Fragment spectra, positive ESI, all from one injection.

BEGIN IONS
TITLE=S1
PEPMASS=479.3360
184.071 24
189.170 22
199.143 23
339.291 43 C21H39O3+ (C7H8O3 lost)
341.306 100 C21H41O3+ (C7H6O3 lost)
369.314 23 C26H41O+ (C2H6O5 lost)
387.333 28
397.303 67
398.317 27
415.319 31 C27H43O3+ (CH2O2 + H2O lost)
END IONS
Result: Tentative composition C28H47O6+. (p = 0.64). Elutes at 378 s.

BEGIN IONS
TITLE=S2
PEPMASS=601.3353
98.986 5 H4O4P+
155.011 14
184.072 6
267.264 5
341.303 100 C21H41O3+
342.305 21
END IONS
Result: Likely the lipid LPI 18:0 (C27H53O12P, [M+H]+). (p = 0.77). Elutes at 402 s.

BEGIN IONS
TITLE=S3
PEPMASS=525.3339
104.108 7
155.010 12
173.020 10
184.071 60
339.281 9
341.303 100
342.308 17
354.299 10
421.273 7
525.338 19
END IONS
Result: Low-mass fragments fit 104.108 C5H14NO+. Formula candidates: C28H49N2O5S+, score 0.14. Elutes at 409 s.

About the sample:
Source given for the study: animalia
Mass spectrometer: maXis
Preparation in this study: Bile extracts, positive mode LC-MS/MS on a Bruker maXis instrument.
Method: positive mode LC-MS/MS, maXis
Material: bile
Study: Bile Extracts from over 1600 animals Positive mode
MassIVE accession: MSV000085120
